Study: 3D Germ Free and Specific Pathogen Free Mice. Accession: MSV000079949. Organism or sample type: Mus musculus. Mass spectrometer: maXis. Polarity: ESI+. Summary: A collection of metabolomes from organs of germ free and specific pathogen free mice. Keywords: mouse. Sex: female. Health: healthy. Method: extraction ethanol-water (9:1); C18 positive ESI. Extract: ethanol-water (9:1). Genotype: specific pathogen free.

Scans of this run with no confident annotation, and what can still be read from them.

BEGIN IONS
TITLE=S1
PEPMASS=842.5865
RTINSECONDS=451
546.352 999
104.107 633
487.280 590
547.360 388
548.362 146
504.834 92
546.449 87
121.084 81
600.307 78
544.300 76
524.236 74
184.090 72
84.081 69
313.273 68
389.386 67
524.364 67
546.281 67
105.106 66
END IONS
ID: Fragments with one fitting formula: 104.107 C5H14NO+, 84.081 C5H10N+. Often a marker: 104.107 (choline); isomers are possible. No confident formula. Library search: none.

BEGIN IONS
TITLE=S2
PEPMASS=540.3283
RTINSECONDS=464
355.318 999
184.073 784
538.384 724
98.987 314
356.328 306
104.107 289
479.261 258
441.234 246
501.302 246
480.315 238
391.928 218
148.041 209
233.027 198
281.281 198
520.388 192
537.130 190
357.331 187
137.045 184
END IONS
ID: Ion formula probably C25H51NO9P+.

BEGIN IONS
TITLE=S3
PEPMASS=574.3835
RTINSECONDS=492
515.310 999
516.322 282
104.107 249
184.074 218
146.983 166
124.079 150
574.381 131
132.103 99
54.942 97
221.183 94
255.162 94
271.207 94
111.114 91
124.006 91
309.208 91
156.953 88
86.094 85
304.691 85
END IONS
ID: Losses from the precursor: C3H9N to 515.310. A weak lead: LPC 20:0, C28H58NO7P, [M+Na]+. Confidence 0.58.

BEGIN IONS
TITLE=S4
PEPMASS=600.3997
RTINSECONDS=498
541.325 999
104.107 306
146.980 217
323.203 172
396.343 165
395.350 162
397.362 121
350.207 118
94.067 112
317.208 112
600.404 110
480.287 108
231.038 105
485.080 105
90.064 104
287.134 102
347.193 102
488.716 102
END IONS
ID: Losses from the precursor: C3H9N to 541.325. Probably LPC 22:1, C30H60NO7P, as [M+Na]+. Confidence 0.75.

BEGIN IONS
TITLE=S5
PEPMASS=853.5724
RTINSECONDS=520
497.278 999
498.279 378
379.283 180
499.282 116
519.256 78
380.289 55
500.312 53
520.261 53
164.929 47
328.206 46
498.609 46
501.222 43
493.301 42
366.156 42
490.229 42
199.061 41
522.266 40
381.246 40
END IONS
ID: A weak lead: PS 40:6, C46H78NO10P, [M+NH4]+. This ion alone may not settle the call. Confidence 0.58.

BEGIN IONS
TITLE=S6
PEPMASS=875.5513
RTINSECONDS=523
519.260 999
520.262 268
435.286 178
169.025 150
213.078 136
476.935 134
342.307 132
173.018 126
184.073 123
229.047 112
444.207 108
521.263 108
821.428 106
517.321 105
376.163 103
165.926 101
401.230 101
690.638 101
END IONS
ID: Ion formula probably C48H80N2O10P+.

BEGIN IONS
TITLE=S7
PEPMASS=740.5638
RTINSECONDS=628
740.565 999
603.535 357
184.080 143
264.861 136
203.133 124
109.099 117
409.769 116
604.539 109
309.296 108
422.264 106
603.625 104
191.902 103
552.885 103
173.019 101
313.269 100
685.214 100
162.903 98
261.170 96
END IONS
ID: Ion formula probably C40H79NNaO9+. This ion alone may not settle the call.

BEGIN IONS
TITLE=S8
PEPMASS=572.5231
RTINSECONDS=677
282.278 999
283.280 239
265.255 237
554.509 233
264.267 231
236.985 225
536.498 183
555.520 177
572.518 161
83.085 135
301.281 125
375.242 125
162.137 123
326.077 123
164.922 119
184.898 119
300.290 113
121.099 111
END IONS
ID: A weak lead: Cer 34:0;O4, C34H69NO5, [M+H]+.

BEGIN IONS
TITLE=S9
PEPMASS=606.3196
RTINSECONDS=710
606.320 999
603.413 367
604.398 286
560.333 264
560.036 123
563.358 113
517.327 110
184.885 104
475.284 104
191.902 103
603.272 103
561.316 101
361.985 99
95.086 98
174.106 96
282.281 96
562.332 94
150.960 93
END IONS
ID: Losses from the precursor: CO2 to 562.332. Fragments with one fitting formula: 95.086 C7H11+. No confident formula. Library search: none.

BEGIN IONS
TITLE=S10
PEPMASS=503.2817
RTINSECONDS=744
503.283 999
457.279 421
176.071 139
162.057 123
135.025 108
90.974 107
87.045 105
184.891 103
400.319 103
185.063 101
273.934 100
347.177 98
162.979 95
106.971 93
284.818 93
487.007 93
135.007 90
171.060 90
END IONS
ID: Losses from the precursor: CH2O2 to 457.279. Fragments with one fitting formula: 87.045 C4H7O2+. No confident formula. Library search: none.

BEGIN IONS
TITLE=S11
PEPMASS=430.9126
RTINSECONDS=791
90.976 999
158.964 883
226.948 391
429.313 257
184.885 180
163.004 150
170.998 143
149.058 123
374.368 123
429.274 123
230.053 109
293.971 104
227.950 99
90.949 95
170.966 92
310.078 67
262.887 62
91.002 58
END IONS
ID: Likely inorganic or metal-containing ion. Confidence 0.80.
